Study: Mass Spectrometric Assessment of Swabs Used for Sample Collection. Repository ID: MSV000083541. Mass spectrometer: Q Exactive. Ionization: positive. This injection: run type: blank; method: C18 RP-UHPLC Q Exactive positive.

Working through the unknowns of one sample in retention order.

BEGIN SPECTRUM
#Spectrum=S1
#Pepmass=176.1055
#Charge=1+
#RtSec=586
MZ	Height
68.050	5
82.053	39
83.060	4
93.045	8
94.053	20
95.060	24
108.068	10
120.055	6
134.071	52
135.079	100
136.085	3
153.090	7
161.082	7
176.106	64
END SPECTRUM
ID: No annotation.

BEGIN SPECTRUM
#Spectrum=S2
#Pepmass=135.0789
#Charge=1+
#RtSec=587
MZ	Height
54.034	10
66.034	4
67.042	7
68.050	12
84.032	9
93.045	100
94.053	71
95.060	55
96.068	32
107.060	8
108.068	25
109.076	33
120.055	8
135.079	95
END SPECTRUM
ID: Neutral losses: HCN to 108.068.

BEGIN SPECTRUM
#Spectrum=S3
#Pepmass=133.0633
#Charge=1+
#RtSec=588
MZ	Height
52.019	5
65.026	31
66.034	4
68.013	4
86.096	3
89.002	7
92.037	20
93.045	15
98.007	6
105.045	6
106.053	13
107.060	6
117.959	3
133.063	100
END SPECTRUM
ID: Neutral losses: HCN to 106.053.

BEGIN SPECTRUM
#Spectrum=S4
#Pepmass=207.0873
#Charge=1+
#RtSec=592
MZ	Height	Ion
83.060	8	C4H7N2+
95.060	24	C5H7N2+
115.964	7
122.071	23	C6H8N3+ (C3H3NO2 lost)
123.079	7
124.087	7	C6H10N3+ (C3HNO2 lost)
137.082	100	C6H9N4+ (C3H2O2 lost)
148.086	15	C8H10N3+ (CHNO2 lost)
161.082	32	C8H9N4+ (CH2O2 lost)
163.098	8	C8H11N4+ (CO2 lost)
164.093	18
165.077	13	C7H9N4O+ (C2H2O lost)
165.113	22
179.093	40	C8H11N4O+ (CO lost)
END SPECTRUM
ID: Tentative composition C9H11N4O2+. This spectrum alone may not be enough to confirm it. Confidence 0.67.

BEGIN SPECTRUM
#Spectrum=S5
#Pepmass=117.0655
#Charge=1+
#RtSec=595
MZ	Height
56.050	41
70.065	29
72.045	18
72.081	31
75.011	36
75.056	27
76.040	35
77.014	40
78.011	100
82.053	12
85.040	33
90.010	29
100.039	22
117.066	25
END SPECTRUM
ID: The ion is C4H9N2O2+.

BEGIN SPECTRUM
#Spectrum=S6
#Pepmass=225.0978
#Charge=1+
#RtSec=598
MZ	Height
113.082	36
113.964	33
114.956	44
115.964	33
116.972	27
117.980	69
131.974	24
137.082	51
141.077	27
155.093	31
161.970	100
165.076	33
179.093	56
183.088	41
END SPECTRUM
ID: Tentative composition C9H13N4O3+. This spectrum alone may not be enough to confirm it. Some main peaks are unassigned, so the spectrum may be mixed.

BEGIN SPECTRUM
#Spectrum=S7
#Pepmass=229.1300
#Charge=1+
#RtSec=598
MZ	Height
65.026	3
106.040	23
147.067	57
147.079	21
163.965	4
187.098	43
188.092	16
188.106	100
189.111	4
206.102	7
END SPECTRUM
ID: Unknown.

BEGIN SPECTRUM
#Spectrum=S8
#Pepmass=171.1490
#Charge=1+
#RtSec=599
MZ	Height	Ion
55.055	5	C4H7+
59.061	16	C2H7N2+
72.045	62	C3H6NO+ (C6H13N lost)
83.060	16	C4H7N2+ (C5H12O lost)
83.086	19	C6H11+ (C3H8N2O lost)
84.044	5	C4H6NO+ (C5H13N lost)
89.071	83	C3H9N2O+ (C6H10 lost)
111.044	6
111.092	12	C6H11N2+ (C3H8O lost)
112.075	5	C6H10NO+ (C3H9N lost)
124.086	18
130.040	7
130.050	7
171.149	100	precursor
END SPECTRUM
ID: C9H19N2O+; most likely C9H18N2O as [M+H]+. No structure assigned. Confidence 0.85.
Candidates for C9H18N2O [M+H]+, with the chance of each: 13% 3-Cyclohexyl-1,1-dimethylurea, CN(C)C(=O)NC1CCCCC1; 87% not listed

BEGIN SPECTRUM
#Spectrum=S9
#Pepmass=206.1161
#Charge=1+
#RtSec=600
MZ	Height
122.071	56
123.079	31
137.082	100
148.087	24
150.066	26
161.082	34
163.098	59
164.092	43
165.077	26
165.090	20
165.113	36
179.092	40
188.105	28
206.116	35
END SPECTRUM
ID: Neutral losses: H2O to 188.105.

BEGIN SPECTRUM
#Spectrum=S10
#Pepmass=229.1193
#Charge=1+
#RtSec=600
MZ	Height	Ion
106.040	35	C5H4N3+
119.975	5
130.966	4
147.066	82	C7H7N4+ (C4H6N2 lost)
147.079	18	C8H9N3+•
161.082	4
163.965	4
165.963	3
187.098	41	C10H11N4+ (CH2N2 lost)
188.092	22
188.106	100	C10H12N4+•
189.110	5
206.103	12
END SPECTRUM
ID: Tentative composition C11H13N6+. Confidence 0.57.

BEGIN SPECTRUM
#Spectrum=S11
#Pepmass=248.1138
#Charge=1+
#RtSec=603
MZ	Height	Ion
95.061	6	C5H7N2+
120.055	6	C6H6N3+
137.082	44	C6H9N4+
161.082	100	C8H9N4+ (C3H5NO2 lost)
165.077	9	C7H9N4O+ (C4H5NO lost)
179.093	64	C8H11N4O+ (C3H3NO lost)
207.088	3
220.120	22	C10H14N5O+ (CO lost)
END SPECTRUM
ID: Tentative composition C11H14N5O2+. Confidence 0.61.

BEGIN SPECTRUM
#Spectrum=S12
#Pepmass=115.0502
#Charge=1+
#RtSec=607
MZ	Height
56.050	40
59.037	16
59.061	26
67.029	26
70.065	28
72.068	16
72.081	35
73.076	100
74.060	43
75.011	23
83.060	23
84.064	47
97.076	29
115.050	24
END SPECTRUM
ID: Tentative composition C4H7N2O2+. This spectrum alone may not be enough to confirm it. Some main peaks are unassigned, so the spectrum may be mixed.

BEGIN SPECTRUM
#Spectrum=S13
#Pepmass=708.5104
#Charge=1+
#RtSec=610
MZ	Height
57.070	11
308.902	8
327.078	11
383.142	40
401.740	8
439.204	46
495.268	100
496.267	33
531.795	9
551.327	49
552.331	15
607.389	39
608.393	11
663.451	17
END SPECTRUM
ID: Tentative formulas, best first: C44H71NO4P+ (58% of fragment height).

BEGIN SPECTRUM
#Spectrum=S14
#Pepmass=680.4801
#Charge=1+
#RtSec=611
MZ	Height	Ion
57.070	12	C4H9+ (piece *C(C)(C)C)
80.952	6
81.009	6
104.975	7
327.078	8	C18H16O4P+
381.329	7
383.140	48	C22H24O4P+
439.203	53	C26H32O4P+
450.342	8
495.264	100	C30H40O4P+
496.267	9
551.324	53
607.389	47	C38H56O4P+ (C4H11N lost)
663.455	33	C42H64O4P+ (NH3 lost)
END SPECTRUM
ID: Likely Tris(2,4-di-tert-butylphenyl)phosphate, CC(C)(C)c1ccc(OP(=O)(Oc2ccc(C(C)(C)C)cc2C(C)(C)C)Oc2ccc(C(C)(C)C)cc2C(C)(C)C)c(C(C)(C)C)c1 (C42H63O4P, [M+NH4]+). Likely class: Organic phosphoric acids and derivatives. Confidence 0.84.
Candidates for C42H63O4P [M+NH4]+, with the chance of each: 84% Tris(2,4-di-tert-butylphenyl)phosphate, CC(C)(C)c1ccc(OP(=O)(Oc2ccc(C(C)(C)C)cc2C(C)(C)C)Oc2ccc(C(C)(C)C)cc2C(C)(C)C)c(C(C)(C)C)c1; 16% not listed

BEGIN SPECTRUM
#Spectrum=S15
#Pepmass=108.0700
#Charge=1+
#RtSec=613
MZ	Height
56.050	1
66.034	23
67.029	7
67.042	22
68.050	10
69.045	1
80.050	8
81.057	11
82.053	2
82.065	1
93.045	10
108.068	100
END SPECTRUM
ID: No confident match or formula.

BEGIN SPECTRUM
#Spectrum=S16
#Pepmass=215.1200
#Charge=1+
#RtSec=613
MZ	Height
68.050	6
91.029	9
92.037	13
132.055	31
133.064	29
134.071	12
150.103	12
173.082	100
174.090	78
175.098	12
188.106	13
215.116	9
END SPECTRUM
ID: Not annotated.

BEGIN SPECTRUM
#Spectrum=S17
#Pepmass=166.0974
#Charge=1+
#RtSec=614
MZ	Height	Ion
83.060	15	C4H7N2+ (C4H5NO lost)
107.060	8	C6H7N2+ (C2H5NO lost)
122.071	41	C6H8N3+ (C2H4O lost)
123.075	5
124.087	100	C6H10N3+ (C2H2O lost)
125.082	95
138.102	3
148.087	8	C8H10N3+ (H2O lost)
166.097	35	precursor
END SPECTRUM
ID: C8H12N3O+; most likely C8H11N3O as [M+H]+. No structure assigned. Confidence 0.88.
Candidates for C8H11N3O [M+H]+, with the chance of each: 5% N-[(2-methylpyrimidin-4-yl)methyl]acetamide, CC(=O)NCc1ccnc(C)n1; 5% CC(=O)Cc1cnc(C)nc1N (in silico); 3% Cc1ncc(CCC=O)c(N)n1 (in silico); 87% not listed

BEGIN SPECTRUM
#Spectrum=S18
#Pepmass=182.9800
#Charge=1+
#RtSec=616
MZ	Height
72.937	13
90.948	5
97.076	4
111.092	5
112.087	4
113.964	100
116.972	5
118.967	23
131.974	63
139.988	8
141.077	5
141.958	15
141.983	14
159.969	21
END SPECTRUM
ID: Probably not a sample metabolite as such: iron adduct ion, FeC6H9NS+. Confidence 0.74.

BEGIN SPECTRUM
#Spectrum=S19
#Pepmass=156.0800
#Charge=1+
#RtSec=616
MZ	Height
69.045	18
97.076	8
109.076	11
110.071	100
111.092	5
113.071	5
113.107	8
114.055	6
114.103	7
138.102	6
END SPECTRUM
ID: Unknown.

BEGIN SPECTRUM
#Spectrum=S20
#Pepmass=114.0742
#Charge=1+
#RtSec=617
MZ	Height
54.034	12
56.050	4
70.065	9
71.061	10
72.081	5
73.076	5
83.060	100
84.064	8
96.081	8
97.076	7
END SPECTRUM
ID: Unassigned.

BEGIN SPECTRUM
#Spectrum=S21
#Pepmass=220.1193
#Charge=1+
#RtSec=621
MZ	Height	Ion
84.023	5
95.061	7	C5H7N2+
110.071	13	C5H8N3+
112.087	8	C5H10N3+
136.087	9	C7H10N3+ (C3H4N2O lost)
137.082	91	C6H9N4+ (C4H5NO lost)
161.082	11	C8H9N4+ (C2H5NO lost)
177.113	7
178.109	38	C8H12N5+ (C2H2O lost)
179.093	100	C8H11N4O+ (C2H3N lost)
179.128	7
180.097	6
197.103	7
220.119	11	precursor
END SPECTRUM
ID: Tentative composition C10H14N5O+. This spectrum alone may not be enough to confirm it. Confidence 0.83.

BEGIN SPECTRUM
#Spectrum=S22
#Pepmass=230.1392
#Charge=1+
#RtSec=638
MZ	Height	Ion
106.040	42	C5H4N3+
122.071	7	C6H8N3+
130.967	7
147.066	82	C7H7N4+ (C5H9N lost)
147.079	23	C8H9N3+•
148.073	7
148.086	10	C8H10N3+ (C4H6N2 lost)
149.082	7
187.098	35	C10H11N4+ (C2H5N lost)
188.092	28	C9H10N5+ (C3H6 lost)
188.107	100	C10H12N4+•
189.110	30
206.102	11
230.139	31	precursor
END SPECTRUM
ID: Tentative composition C12H16N5+. This ion alone may not settle the call. Confidence 0.74.

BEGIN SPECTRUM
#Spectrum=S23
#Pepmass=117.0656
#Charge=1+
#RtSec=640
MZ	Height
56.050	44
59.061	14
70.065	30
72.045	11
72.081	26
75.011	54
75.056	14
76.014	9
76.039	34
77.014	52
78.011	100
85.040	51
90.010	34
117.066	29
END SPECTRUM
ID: The ion is C4H9N2O2+.

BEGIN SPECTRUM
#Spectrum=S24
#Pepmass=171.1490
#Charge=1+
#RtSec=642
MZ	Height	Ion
59.061	17	C2H7N2+
72.045	56	C3H6NO+ (C6H13N lost)
83.060	15	C4H7N2+ (C5H12O lost)
83.086	26	C6H11+ (C3H8N2O lost)
85.076	6	C4H9N2+ (C5H10O lost)
89.071	92	C3H9N2O+ (C6H10 lost)
90.021	6
100.112	9	C6H14N+ (C3H5NO lost)
111.092	26	C6H11N2+ (C3H8O lost)
113.107	6	C6H13N2+ (C3H6O lost)
124.087	26
130.040	8
154.134	7
171.149	100	precursor
END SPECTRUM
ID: C9H19N2O+; most likely C9H18N2O as [M+H]+. No structure assigned. Confidence 0.87.
Candidates for C9H18N2O [M+H]+, with the chance of each: 15% 3-Cyclohexyl-1,1-dimethylurea, CN(C)C(=O)NC1CCCCC1; 85% not listed

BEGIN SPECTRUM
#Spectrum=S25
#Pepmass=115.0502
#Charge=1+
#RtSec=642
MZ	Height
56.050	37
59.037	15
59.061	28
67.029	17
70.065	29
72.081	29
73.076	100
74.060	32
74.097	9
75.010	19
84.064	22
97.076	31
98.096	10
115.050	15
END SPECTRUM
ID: Tentative composition C4H7N2O2+. This spectrum alone may not be enough to confirm it. Some main peaks are unassigned, so the spectrum may be mixed.

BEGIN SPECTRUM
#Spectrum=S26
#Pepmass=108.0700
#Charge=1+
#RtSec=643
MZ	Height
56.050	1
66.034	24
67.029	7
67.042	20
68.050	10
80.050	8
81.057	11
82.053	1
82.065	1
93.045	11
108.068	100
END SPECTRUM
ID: No annotation.

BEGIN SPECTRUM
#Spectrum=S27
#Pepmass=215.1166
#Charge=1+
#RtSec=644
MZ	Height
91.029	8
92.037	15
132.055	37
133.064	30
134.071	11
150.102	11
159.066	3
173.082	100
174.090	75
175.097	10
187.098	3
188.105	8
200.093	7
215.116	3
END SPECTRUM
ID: Not annotated.

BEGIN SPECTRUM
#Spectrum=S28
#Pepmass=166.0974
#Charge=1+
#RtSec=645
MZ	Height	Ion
83.060	14	C4H7N2+ (C4H5NO lost)
107.060	9	C6H7N2+ (C2H5NO lost)
122.071	49	C6H8N3+ (C2H4O lost)
123.074	8
124.087	100	C6H10N3+ (C2H2O lost)
125.082	70
138.103	4
148.087	9	C8H10N3+ (H2O lost)
166.097	37	precursor
END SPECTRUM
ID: C8H12N3O+; most likely C8H11N3O as [M+H]+. No structure assigned. Confidence 0.89.
Candidates for C8H11N3O [M+H]+, with the chance of each: 5% N-[(2-methylpyrimidin-4-yl)methyl]acetamide, CC(=O)NCc1ccnc(C)n1; 5% CC(=O)Cc1cnc(C)nc1N (in silico); 3% Cc1ncc(CCC=O)c(N)n1 (in silico); 87% not listed

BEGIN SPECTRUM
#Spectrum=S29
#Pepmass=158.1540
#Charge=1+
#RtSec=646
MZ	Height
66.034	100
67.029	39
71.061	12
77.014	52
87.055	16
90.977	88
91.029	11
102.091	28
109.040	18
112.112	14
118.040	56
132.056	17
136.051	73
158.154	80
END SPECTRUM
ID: C9H20NO+; most likely C9H19NO as [M+H]+. No structure assigned. Some main peaks are unassigned, so the spectrum may be mixed.
